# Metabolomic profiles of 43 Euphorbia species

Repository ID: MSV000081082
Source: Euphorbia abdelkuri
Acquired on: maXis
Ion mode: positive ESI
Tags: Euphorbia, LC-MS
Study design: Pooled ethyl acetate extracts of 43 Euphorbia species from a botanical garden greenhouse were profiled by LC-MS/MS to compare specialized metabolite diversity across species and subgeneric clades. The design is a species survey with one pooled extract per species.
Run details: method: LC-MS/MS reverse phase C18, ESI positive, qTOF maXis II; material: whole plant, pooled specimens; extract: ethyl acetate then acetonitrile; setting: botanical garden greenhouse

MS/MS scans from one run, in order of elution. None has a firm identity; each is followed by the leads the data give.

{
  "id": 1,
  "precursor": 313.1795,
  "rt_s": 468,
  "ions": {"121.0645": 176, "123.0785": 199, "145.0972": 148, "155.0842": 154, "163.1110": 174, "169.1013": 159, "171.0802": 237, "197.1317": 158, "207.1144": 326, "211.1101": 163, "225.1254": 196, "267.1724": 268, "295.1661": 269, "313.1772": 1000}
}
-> Best ion formula, uncertain: C20H25O3+.
Annotated peaks: 313.1772 precursor; 295.1661 C20H23O2+ (loss of H2O); 267.1724 C19H23O+ (loss of CH2O2); 225.1254 C16H17O+ (loss of C4H8O2); 211.1101 C15H15O+; 197.1317 C15H17+; 171.0802 C12H11O+; 163.1110 C11H15O+; 155.0842 C12H11+; 121.0645 C8H9O+

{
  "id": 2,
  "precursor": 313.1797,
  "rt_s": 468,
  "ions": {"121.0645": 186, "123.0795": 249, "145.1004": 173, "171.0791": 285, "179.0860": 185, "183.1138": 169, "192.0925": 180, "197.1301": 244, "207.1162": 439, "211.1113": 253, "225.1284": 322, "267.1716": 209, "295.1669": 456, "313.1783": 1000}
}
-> Best ion formula, uncertain: C20H25O3+.
Annotated peaks: 313.1783 precursor; 295.1669 C20H23O2+ (loss of H2O); 267.1716 C19H23O+ (loss of CH2O2); 211.1113 C15H15O+; 207.1162 C16H15+; 192.0925 C15H12+•; 171.0791 C12H11O+; 145.1004 C11H13+; 123.0795 C8H11O+; 121.0645 C8H9O+

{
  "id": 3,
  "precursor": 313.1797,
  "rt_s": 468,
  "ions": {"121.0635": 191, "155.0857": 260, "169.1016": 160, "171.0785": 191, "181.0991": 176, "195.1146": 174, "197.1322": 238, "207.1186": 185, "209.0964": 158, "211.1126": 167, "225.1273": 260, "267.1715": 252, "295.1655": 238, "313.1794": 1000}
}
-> Best ion formula, uncertain: C20H25O3+.

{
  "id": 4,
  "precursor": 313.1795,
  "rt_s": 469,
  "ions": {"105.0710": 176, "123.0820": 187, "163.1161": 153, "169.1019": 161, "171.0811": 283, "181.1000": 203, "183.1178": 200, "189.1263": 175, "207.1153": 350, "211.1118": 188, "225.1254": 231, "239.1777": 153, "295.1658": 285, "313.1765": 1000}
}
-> Best ion formula, uncertain: C20H25O3+. A better scan would help confirm this.
Annotated peaks: 313.1765 precursor; 239.1777 C18H23+ (loss of C2H2O3); 225.1254 C16H17O+ (loss of C4H8O2); 207.1153 C16H15+; 189.1263 C13H17O+; 181.1000 C14H13+

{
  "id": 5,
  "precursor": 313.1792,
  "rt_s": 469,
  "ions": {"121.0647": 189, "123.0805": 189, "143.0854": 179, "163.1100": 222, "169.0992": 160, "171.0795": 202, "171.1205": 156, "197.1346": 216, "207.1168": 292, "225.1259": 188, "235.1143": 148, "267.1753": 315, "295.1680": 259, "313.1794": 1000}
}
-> Best ion formula, uncertain: C20H25O3+. A better scan would help confirm this.
Annotated peaks: 313.1794 precursor; 295.1680 C20H23O2+ (loss of H2O); 225.1259 C16H17O+ (loss of C4H8O2); 171.0795 C12H11O+; 169.0992 C13H13+; 163.1100 C11H15O+; 143.0854 C11H11+; 123.0805 C8H11O+; 121.0647 C8H9O+

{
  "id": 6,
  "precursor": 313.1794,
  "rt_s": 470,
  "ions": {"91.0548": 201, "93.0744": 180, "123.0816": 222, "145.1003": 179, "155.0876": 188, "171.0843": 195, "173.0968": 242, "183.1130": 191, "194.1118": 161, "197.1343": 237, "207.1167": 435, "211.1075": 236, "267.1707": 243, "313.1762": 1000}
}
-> Best ion formula, uncertain: C20H25O3+. A better scan would help confirm this.

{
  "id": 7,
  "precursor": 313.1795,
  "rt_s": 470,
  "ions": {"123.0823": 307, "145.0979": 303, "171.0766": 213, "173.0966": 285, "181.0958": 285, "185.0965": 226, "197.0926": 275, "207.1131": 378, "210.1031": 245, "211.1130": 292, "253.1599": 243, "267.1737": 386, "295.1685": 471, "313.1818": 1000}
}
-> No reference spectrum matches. No confident formula. Neutral losses: H2O to 295.1685, CH2O2 to 267.1737.

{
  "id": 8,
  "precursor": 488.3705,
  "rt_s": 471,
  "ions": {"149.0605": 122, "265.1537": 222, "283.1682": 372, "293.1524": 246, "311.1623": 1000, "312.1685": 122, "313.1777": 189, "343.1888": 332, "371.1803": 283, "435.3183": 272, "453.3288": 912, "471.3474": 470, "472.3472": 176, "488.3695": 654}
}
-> Best ion formula, uncertain: C30H50NO4+. Much of the strong signal is not assigned to this ion.

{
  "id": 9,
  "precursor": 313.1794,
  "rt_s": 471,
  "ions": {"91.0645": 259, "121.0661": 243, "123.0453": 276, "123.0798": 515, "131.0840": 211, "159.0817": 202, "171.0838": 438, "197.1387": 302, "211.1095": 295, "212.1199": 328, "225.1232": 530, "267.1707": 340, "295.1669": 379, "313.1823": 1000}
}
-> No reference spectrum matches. No confident formula. By mass alone: 131.0840 C10H11+, 123.0798 C8H11O+.

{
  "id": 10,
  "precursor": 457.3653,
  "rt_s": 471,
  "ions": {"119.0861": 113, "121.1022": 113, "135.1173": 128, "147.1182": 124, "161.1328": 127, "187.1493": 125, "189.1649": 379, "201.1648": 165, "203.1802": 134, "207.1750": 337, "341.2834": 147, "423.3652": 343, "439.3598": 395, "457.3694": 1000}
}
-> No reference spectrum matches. No confident formula.

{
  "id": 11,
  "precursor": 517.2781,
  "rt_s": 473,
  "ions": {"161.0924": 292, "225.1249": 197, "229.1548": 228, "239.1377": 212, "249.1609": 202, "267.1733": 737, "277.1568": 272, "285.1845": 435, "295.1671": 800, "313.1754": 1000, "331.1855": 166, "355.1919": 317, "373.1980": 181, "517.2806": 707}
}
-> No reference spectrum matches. No confident formula.

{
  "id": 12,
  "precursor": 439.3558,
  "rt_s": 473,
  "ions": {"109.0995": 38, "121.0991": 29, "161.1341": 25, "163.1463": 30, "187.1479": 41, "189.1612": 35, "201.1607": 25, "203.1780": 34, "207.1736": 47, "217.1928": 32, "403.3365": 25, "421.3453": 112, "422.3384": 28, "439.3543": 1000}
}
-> Best ion formula, uncertain: C30H47O2+. A better scan would help confirm this.

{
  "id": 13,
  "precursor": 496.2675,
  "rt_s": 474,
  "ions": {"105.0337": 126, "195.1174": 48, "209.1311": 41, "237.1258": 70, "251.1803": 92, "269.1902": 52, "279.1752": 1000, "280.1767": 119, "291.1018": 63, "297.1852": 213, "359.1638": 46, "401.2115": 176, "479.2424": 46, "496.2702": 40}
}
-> Ion formula C29H38NO6+; adduct and structure open. A better scan would help confirm this.

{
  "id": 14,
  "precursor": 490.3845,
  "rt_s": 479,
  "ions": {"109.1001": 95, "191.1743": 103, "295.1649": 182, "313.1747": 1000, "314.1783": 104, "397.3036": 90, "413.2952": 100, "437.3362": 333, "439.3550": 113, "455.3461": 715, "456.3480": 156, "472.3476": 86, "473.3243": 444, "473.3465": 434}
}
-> Best ion formula, uncertain: C30H52NO4+. A better scan would help confirm this. Much of the strong signal is not assigned to this ion.

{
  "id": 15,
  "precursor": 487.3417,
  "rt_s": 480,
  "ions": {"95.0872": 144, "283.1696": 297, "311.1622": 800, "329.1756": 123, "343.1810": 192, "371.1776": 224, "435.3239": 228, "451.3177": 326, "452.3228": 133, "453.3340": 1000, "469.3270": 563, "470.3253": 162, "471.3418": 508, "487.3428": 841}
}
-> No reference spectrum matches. No confident formula.

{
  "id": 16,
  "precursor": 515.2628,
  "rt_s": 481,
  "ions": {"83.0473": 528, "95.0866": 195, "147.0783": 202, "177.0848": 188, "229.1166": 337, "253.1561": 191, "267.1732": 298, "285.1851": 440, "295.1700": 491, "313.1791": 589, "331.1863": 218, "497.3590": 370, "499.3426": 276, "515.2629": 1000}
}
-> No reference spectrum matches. No confident formula.

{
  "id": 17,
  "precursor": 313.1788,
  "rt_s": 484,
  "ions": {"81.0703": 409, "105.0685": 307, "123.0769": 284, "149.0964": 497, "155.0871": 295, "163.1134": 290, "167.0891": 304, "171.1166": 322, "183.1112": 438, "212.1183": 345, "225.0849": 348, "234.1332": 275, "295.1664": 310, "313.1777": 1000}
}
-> Best ion formula, uncertain: C20H25O3+. Much of the strong signal is not assigned to this ion.

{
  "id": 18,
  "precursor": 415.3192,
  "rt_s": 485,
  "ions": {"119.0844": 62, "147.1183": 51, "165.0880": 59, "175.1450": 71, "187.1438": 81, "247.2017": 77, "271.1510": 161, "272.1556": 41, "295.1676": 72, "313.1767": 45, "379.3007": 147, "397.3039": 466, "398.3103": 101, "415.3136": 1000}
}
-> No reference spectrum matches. No confident formula. By mass alone: 119.0844 C9H11+.

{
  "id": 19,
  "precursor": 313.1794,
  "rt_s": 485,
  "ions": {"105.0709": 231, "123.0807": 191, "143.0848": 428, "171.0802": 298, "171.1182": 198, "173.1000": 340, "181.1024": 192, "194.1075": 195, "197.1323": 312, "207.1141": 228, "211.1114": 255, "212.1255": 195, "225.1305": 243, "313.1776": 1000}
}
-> Best ion formula, uncertain: C20H25O3+.

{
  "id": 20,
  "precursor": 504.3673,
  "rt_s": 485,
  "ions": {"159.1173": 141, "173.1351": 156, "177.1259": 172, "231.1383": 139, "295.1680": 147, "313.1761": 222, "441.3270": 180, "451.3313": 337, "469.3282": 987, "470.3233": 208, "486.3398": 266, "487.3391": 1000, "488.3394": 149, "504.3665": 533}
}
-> Best ion formula, uncertain: C30H50NO5+.
Annotated peaks: 504.3665 precursor; 487.3391 C30H47O5+ (loss of NH3); 470.3233 C29H44NO4+ (loss of CH6O); 469.3282 C30H45O4+ (loss of H2O + NH3); 177.1259 C12H17O+

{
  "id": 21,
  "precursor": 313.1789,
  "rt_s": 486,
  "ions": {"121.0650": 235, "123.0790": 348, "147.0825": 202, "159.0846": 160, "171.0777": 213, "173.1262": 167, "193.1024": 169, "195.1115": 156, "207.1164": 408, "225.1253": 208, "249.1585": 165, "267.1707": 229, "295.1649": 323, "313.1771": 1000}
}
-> Ion formula C20H25O3+; adduct and structure open.

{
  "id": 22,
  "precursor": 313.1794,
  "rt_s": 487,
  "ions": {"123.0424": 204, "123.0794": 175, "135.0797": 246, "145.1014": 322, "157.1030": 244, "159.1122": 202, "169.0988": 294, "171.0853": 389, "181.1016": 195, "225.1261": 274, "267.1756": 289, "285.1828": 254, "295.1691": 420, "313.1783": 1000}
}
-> Ion formula C20H25O3+; adduct and structure open. A better scan would help confirm this.

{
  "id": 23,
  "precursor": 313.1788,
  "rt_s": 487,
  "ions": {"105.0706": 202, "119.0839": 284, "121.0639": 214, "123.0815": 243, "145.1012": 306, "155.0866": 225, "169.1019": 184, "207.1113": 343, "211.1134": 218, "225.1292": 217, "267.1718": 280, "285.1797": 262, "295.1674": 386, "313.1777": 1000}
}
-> Best ion formula, uncertain: C20H25O3+.

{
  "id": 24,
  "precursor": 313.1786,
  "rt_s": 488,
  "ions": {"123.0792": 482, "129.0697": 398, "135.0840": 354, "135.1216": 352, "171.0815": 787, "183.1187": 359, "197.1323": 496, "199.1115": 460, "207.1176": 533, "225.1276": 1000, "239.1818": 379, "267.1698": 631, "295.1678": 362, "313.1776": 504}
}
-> Ion formula C20H25O3+; adduct and structure open. A better scan would help confirm this.

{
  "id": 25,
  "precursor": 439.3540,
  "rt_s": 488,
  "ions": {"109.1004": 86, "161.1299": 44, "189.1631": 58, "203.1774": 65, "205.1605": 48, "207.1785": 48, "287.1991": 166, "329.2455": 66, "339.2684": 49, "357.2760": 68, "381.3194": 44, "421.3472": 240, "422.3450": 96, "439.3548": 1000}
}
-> Best ion formula, uncertain: C30H47O2+.

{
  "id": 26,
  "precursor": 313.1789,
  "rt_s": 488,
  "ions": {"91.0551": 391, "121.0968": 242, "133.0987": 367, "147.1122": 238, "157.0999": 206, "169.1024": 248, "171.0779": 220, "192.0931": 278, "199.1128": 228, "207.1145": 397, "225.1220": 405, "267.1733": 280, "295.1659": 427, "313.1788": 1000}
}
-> Ion formula C20H25O3+; adduct and structure open.

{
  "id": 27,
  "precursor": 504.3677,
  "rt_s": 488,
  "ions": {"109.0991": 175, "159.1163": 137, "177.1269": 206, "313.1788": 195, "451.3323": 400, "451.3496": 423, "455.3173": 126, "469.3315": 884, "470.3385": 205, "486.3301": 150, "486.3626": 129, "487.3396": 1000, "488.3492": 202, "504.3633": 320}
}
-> Best ion formula, uncertain: C30H50NO5+. A better scan would help confirm this.

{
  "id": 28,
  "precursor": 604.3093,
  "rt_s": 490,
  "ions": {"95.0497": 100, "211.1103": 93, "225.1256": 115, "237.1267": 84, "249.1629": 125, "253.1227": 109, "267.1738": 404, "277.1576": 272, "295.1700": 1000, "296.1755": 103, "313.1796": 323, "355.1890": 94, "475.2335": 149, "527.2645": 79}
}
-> Ion formula C32H46NO10+; adduct and structure open.
Annotated peaks: 475.2335 C29H33NO5+•; 355.1890 C22H27O4+; 313.1796 C23H23N+•; 277.1576 C20H21O+; 267.1738 C19H23O+; 249.1629 C19H21+; 237.1267 C17H17O+; 225.1256 C16H17O+; 211.1103 C15H15O+

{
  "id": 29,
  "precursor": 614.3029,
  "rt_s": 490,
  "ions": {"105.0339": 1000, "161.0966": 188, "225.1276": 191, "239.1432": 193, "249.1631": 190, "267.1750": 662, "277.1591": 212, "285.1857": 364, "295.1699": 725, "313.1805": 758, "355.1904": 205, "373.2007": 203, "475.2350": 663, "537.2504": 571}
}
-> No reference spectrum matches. No confident formula.
